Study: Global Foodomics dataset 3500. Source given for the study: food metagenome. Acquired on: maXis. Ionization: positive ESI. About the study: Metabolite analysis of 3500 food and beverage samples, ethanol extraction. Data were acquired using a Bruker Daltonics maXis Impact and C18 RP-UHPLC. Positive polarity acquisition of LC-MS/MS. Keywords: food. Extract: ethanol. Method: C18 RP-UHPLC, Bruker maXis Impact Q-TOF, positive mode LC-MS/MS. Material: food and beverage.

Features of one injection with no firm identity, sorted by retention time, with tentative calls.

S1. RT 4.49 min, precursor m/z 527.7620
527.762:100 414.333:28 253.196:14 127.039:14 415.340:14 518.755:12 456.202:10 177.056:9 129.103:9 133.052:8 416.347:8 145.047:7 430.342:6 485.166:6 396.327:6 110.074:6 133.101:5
Fragments with one fitting formula: 133.101 C10H13+, 127.039 C6H7O3+. Formula: undetermined. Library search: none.

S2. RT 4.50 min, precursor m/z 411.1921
177.055:100[C10H9O3+ feruloyl acylium] 147.044:48[C9H7O2+ coumaroyl acylium] 145.028:37[C9H5O2+] 178.059:12 235.145:7[C13H19N2O2+] 149.060:6[C9H9O2+] 265.154:5[C14H21N2O3+] 117.033:5[C8H5O+] 148.047:4 119.049:4 146.033:3 218.117:3
[M+H]+ of C23H26N2O5, probably COc1cc(C=CC(=O)NCCCCNC(=O)C=Cc2ccc(O)cc2)ccc1O. Class: Cinnamic acids and derivatives. Estimated probability 0.72.
Candidates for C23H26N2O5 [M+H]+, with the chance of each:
- COc1cc(C=CC(=O)NCCCCNC(=O)C=Cc2ccc(O)cc2)ccc1O, p=0.72
- Coumaroyl feruloylputrescine, COc1cc(C=CC(=O)N(CCCCN)C(=O)C=Cc2ccc(O)cc2)ccc1O, p=0.04
- other, p=0.24

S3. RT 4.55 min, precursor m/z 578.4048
578.405:100[precursor] 255.211:13[C19H27+] 560.394:7[C33H54NO6+] 161.133:3[C12H17+] 435.273:3[C25H39O6+] 256.214:3 561.399:3 273.222:2[C19H29O+] 114.092:2[C6H12NO+] 147.116:1[C11H15+] 436.276:1 126.127:1 159.117:1[C12H15+] 91.039:1[C3H7O3+] 162.136:1 562.395:1 145.048:1
[M+H]+ of C33H55NO7; probably CC1CCC2(NC1)OC1CC3C4CCC5CC(OC6OC(CO)C(O)C(O)C6O)CCC5(C)C4CCC3(C)C1C2C or a near isomer. Class: Steroids and steroid derivatives. Estimated probability 0.71.
Candidates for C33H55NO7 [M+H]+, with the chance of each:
- CC1CCC2(NC1)OC1CC3C4CCC5CC(OC6OC(CO)C(O)C(O)C6O)CCC5(C)C4CCC3(C)C1C2C, p=0.71
- other, p=0.29

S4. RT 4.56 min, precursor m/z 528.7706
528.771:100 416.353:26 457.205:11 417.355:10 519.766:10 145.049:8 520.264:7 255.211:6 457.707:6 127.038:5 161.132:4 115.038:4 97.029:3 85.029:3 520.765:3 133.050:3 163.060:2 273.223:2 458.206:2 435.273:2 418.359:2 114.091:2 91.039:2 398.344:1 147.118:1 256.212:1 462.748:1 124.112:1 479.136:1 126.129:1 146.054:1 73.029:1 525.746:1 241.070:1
Fragments with one fitting formula: 161.132 C12H17+, 115.038 C5H7O3+, 114.091 C6H12NO+, 97.029 C5H5O2+, 91.039 C3H7O3+, 85.029 C4H5O2+. Formula: undetermined. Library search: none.

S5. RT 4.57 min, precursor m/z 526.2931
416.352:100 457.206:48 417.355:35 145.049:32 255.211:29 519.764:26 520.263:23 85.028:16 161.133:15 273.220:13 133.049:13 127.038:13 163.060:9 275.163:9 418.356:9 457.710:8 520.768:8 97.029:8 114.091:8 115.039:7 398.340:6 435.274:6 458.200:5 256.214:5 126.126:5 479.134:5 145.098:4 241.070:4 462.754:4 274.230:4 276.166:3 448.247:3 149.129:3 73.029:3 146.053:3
Fragments with one fitting formula: 161.133 C12H17+, 115.039 C5H7O3+, 114.091 C6H12NO+, 85.028 C4H5O2+. Formula: undetermined. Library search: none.

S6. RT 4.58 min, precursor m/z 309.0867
263.081:100[C16H11N2O2+] 206.083:20[C14H10N2+•] 264.085:16 281.092:10[C16H13N2O3+] 207.090:9 235.087:8[C15H11N2O+] 205.076:6[C14H9N2+] 309.087:4[precursor] 234.079:4 180.080:4 217.075:3
[M+H]+ of C17H12N2O4, probably Flazin, O=C(O)c1cc2c([nH]c3ccccc32)c(-c2ccc(CO)o2)n1. Class: Harmala alkaloids. Estimated probability 0.81.
Candidates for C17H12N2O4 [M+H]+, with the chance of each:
- Flazin, O=C(O)c1cc2c([nH]c3ccccc32)c(-c2ccc(CO)o2)n1, p=0.81
- other, p=0.19

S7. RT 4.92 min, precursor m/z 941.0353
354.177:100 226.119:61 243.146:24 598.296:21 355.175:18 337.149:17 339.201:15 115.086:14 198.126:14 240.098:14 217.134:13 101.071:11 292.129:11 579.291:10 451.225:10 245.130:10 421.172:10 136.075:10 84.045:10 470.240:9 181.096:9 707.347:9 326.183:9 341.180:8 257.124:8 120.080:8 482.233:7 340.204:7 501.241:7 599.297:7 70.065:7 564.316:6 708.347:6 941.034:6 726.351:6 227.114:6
Fragments with one fitting formula: 120.080 C8H10N+, 115.086 C5H11N2O+, 101.071 C4H9N2O+, 84.045 C4H6NO+, 70.065 C4H8N+. Formula: undetermined. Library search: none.

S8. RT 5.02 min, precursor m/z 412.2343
136.062:100[C5H6N5+] 137.061:29 412.234:26[precursor]
[M+H]+ of C22H29N5O3; best candidate, uncertain: CCCCCC(CC(=O)CCc1ccc(O)c(OC)c1)n1cnc2c(N)ncnc21. Class: Imidazopyrimidines. Estimated probability 0.65.
Candidates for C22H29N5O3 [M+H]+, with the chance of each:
- CCCCCC(CC(=O)CCc1ccc(O)c(OC)c1)n1cnc2c(N)ncnc21, p=0.65
- other, p=0.35

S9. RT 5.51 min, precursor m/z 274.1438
135.044:100[C8H7O2+ methylenedioxybenzyl or methoxybenzoyl] 274.145:28[precursor] 124.075:15[C7H10NO+] 136.048:13 117.069:5[C9H9+] 139.097:4
[M+H]+ of C16H19NO3, probably Piperamide-C5:1, O=C(C=CCCc1ccc2c(c1)OCO2)N1CCCC1. Class: Benzodioxoles. Estimated probability 0.71.
Candidates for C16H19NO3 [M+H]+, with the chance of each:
- Piperamide-C5:1, O=C(C=CCCc1ccc2c(c1)OCO2)N1CCCC1, p=0.71
- other, p=0.29

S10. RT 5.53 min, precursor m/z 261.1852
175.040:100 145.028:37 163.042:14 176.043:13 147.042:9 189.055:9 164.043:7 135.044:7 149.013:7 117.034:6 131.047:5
Ion formula C17H25O2+; adduct and structure open. This scan alone may not settle the call. Some main peaks are unassigned, so the spectrum may be mixed.

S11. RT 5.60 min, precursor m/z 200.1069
109.052:100[C6H7NO+•] 200.106:30[precursor] 108.045:15[C6H6NO+] 106.065:14[C7H8N+] 107.072:11[C7H9N+•] 185.082:7 110.056:5 115.056:4
[M+H]+ of C13H13NO; a weak lead is 3-(4-methylanilino)phenol, Cc1ccc(Nc2cccc(O)c2)cc1 or something close to it. Class: Benzene and substituted derivatives. Estimated probability 0.50.

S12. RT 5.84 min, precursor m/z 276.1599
135.044:100[C8H7O2+] 274.275:22 171.044:13 201.054:12 145.064:8[C10H9O+] 143.048:8 136.049:8 115.053:7 117.069:5 274.145:5 256.263:4 131.047:4
Ion formula probably C16H22NO3+. Class: Benzodioxoles. This scan alone may not settle the call. Estimated probability 0.69.

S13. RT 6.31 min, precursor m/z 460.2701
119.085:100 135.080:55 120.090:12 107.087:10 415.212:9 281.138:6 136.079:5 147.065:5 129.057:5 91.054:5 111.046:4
Fragments with one fitting formula: 119.085 C9H11+. Formula: undetermined. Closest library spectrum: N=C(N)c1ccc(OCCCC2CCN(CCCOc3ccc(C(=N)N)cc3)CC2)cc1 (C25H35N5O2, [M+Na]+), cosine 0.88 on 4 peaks; too weak to name it.

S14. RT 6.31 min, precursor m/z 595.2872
335.258:100[C21H35O3+] 336.262:24 437.190:16 155.008:13 261.220:8 261.036:8[C6H14O9P+] 98.984:7[H4O4P+] 109.100:6[C8H13+] 95.085:6[C7H11+] 133.103:6 335.076:5 119.086:5[C9H11+] 173.018:5 173.134:5 317.059:4 438.197:4 147.117:4[C11H15+] 149.133:4 337.267:3 243.210:3 93.069:3 107.084:3
Probably LPI 18:3, C27H47O12P, as [M+H]+. Estimated probability 0.77.

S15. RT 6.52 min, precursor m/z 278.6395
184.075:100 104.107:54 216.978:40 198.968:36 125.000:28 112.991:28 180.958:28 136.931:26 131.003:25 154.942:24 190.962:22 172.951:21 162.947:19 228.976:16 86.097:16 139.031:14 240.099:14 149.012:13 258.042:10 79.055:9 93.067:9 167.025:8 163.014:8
Formula: undetermined. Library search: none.

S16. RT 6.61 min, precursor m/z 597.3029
337.273:100[C21H37O3+] 338.277:22 155.010:14[C3H8O5P+] 263.238:5[C18H31O+] 335.073:5[C9H20O11P+] 173.021:5[C3H10O6P+] 261.036:5[C6H14O9P+] 339.278:3 95.086:3
Tentatively the lipid LPI 18:2 (C27H49O12P, [M+H]+). Estimated probability 0.67.
